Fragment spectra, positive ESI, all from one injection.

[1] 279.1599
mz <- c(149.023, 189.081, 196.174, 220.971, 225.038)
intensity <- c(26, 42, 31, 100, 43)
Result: Best ion formula, uncertain: C16H23O4+. This scan alone may not settle the call. RT 117 s.

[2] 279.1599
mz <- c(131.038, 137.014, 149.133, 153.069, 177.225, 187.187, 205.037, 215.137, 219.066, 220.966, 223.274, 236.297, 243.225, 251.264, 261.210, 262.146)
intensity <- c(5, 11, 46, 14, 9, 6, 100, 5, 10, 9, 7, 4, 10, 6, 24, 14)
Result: Best ion formula, uncertain: C16H23O4+. This scan alone may not settle the call. Much of the strong signal is not assigned to this ion. RT 118 s.

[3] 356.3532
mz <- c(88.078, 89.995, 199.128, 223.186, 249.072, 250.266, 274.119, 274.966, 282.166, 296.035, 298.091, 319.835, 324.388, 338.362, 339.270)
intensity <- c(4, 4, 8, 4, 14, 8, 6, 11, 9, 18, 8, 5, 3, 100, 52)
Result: Best ion formula, uncertain: C22H46NO2+. This scan alone may not settle the call. Much of the strong signal is not assigned to this ion. RT 120 s.

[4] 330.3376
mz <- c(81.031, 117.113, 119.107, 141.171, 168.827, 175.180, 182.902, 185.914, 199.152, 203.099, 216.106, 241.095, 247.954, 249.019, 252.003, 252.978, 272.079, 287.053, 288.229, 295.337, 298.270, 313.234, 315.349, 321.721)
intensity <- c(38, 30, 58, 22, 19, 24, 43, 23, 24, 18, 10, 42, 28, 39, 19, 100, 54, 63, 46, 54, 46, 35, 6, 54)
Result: Best ion formula, uncertain: C20H44NO2+. This scan alone may not settle the call. Much of the strong signal is not assigned to this ion. RT 121 s.

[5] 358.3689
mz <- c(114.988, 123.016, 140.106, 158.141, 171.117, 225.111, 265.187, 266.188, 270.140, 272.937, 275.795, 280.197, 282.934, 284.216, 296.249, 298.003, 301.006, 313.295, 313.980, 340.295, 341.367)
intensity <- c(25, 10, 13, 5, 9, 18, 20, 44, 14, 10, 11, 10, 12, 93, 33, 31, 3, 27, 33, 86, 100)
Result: Best ion formula, uncertain: C22H48NO2+. Much of the strong signal is not assigned to this ion. RT 123 s.

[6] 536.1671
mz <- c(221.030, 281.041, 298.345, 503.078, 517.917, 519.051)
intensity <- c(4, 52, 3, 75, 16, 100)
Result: Reads as siloxane background ion. This scan alone may not settle the call. RT 128 s.

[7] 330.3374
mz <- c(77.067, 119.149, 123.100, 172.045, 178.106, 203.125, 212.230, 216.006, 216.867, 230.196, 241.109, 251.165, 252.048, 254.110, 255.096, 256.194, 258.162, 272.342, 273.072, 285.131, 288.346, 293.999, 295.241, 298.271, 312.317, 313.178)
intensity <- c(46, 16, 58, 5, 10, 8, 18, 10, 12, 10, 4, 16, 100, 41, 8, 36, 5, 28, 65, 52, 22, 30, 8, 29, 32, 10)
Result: Best ion formula, uncertain: C20H44NO2+. Much of the strong signal is not assigned to this ion. RT 132 s.

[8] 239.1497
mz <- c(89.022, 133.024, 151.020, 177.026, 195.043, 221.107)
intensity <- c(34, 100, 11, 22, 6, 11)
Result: The ion is C10H23O6+. This scan alone may not settle the call. Much of the strong signal is not assigned to this ion. RT 138 s.

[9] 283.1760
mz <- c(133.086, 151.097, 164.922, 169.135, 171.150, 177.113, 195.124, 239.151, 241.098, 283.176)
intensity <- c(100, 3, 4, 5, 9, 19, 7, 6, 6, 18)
ann <- c("C6H13O3+ loss of C6H14O4", NA, NA, NA, NA, "C8H17O4+ loss of C4H10O3", "C8H19O5+ loss of C4H8O2", NA, NA, "C12H27O7+ (precursor)")
Result: Tentatively Hexaethylene glycol, OCCOCCOCCOCCOCCOCCO or a related isomer (C12H26O7, [M+H]+). This scan alone may not settle the call. RT 142 s.
Ranked candidates for C12H26O7 [M+H]+: Hexaethylene glycol, OCCOCCOCCOCCOCCOCCO: 0.31; not listed: 0.69

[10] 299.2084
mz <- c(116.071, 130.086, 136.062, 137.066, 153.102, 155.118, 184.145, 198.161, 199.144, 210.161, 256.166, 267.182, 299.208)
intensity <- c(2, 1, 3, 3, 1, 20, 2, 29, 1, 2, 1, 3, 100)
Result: Tentative formulas, best first: C14H27N4O3+, score 0.72. Top candidate: [M+H]+ of C14H26N4O3. Under C14H27N4O3+: fragment formulas: 267.182 C13H23N4O2+, 256.166 C12H22N3O3+, 210.161 C11H20N3O+, 198.161 C10H20N3O+, 184.145 C9H18N3O+, 155.118 C8H15N2O+, 153.102 C8H13N2O+, 116.071 C5H10NO2+. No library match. RT 146 s.

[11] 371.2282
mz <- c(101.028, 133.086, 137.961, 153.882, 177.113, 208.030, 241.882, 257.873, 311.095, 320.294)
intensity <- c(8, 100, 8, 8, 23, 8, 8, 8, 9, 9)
ann <- c(NA, "C6H13O3+", NA, NA, "C8H17O4+ loss of C8H18O5", NA, NA, NA, NA, NA)
Result: Best ion formula, uncertain: C16H35O9+. RT 147 s.

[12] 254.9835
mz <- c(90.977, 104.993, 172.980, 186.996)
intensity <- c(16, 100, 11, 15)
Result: Reads as salt cluster ion (C5H7O6Na4+). RT 151 s.

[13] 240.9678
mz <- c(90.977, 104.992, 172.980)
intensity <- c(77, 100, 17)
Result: Reads as salt cluster ion (C4H5O6Na4+). RT 152 s.

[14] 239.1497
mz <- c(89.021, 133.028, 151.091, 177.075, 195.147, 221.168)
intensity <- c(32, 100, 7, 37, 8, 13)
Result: The ion is C10H23O6+. This scan alone may not settle the call. Much of the strong signal is not assigned to this ion. RT 154 s.

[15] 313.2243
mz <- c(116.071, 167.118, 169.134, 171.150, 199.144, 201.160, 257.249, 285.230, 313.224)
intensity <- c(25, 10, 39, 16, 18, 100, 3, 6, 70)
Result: Fragments with one fitting formula: 171.150 C9H19N2O+, 169.134 C9H17N2O+, 167.118 C9H15N2O+, 116.071 C5H10NO2+. Tentative formulas, best first: C15H29N4O3+, score 0.17. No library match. RT 154 s.

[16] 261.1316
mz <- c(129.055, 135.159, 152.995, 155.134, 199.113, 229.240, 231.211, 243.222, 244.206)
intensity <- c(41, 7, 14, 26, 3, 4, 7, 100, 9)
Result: Best ion formula, uncertain: C10H22NaO6+. This scan alone may not settle the call. Much of the strong signal is not assigned to this ion. RT 156 s.

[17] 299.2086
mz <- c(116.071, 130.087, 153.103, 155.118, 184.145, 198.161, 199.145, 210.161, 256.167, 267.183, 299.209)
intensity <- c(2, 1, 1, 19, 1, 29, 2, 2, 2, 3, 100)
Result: Fragments with one fitting formula: 155.118 C8H15N2O+, 116.071 C5H10NO2+. Tentative formulas, best first: C14H27N4O3+, score 0.50. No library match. RT 157 s.

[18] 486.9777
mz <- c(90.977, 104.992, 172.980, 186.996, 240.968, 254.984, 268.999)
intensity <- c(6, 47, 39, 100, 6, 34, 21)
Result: Reads as salt cluster ion (C10H12O10F3Na6+). RT 157 s.

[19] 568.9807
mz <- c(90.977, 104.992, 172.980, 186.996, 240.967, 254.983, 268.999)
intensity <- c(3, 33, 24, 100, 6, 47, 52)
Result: Reads as salt cluster ion (C12H15O12F3Na7+). RT 165 s.

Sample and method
Species: Homo sapiens
Mass spectrometer: LTQ Orbitrap Velos
This injection: material: cells; time: 48 h; treatment: empty vector control (PLVX); strain: HEK293T
Study: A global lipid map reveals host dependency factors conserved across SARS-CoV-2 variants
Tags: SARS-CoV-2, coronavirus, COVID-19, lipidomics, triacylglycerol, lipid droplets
